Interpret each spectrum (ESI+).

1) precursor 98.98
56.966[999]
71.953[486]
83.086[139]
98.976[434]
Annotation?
Reads as inorganic or metal-containing ion. Confidence 0.80. It comes off at 722 s.

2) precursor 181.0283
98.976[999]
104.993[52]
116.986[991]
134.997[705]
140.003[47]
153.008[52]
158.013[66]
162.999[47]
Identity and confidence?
Probably not a sample metabolite as such: calcium adduct ion, CaC6H9N2O2+. Confidence 0.89. It comes off at 723 s.

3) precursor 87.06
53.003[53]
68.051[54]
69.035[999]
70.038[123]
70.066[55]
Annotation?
Unassigned. It comes off at 724 s.

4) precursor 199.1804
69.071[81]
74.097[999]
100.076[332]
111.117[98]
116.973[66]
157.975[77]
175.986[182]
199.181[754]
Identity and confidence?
Fragments with one fitting formula: 111.117 C8H15+, 100.076 C5H10NO+, 74.097 C4H12N+, 69.071 C5H9+. It comes off at 725 s.

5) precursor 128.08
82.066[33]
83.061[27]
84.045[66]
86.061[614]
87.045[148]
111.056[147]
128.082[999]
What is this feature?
Unknown. It comes off at 728 s.

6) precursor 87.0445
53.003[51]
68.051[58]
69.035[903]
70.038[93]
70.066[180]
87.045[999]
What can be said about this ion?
Fragments with one fitting formula: 69.035 C4H5O+. It comes off at 729 s.

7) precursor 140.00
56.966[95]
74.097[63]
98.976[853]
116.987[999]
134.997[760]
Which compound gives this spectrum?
Reads as inorganic or metal-containing ion. Confidence 0.80. It comes off at 730 s.

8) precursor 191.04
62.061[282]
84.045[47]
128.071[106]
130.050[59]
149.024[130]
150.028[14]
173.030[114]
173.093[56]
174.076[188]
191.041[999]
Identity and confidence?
No annotation. It comes off at 731 s.

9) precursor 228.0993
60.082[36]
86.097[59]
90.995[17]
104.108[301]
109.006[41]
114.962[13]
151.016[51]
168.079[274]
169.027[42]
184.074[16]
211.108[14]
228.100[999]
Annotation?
Fragments with one fitting formula: 104.108 C5H14NO+, 86.097 C5H12N+, 60.082 C3H10N+. It comes off at 733 s.

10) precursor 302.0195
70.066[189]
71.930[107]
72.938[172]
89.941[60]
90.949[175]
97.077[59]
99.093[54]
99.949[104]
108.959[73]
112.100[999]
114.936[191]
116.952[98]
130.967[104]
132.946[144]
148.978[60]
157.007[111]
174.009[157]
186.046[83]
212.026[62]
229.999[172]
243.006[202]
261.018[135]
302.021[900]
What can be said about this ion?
Fragments with one fitting formula: 99.093 C5H11N2+, 97.077 C5H9N2+, 70.066 C4H8N+. It comes off at 733 s.

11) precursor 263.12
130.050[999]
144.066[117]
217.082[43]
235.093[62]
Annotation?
Unassigned. It comes off at 735 s.

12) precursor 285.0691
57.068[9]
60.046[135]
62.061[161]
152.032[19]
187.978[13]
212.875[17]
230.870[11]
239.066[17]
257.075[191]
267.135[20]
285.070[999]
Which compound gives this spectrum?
Fragments with one fitting formula: 62.061 C2H8NO+, 60.046 C2H6NO+. It comes off at 735 s.

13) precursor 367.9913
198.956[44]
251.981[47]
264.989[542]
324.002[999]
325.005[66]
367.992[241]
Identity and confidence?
Probably not a sample metabolite as such: iron adduct ion, FeC9H14NO11+. Confidence 0.80. It comes off at 736 s.

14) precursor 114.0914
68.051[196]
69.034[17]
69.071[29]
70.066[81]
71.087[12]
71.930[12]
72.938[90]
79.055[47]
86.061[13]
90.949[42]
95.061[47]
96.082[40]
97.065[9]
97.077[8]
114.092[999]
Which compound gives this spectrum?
Fragments with one fitting formula: 96.082 C6H10N+, 86.061 C4H8NO+, 71.087 C5H11+, 70.066 C4H8N+, 69.071 C5H9+, 69.034 C4H5O+, 68.051 C4H6N+. It comes off at 737 s.

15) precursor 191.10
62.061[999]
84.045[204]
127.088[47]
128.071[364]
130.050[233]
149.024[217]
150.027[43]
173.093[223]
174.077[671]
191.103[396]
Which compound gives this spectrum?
Fragments with one fitting formula: 62.061 C2H8NO+. It comes off at 737 s.

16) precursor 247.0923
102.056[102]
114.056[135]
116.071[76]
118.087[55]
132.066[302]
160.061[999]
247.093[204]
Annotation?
Fragments with one fitting formula: 132.066 C5H10NO3+, 118.087 C5H12NO2+, 116.071 C5H10NO2+, 114.056 C5H8NO2+, 102.056 C4H8NO2+. It comes off at 737 s.

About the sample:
Source: Geodermatophilaceae_bacterium
Acquired on: Q Exactive
Study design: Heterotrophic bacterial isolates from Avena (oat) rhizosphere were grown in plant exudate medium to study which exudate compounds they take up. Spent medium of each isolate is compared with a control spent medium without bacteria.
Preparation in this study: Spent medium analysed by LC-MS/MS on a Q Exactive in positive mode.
Method: Q Exactive, positive mode, LC-MS/MS
Treatment: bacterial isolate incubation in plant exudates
Material: spent medium
Strain: URHA0031
Dataset: Avena isolates exudates uptake
Repository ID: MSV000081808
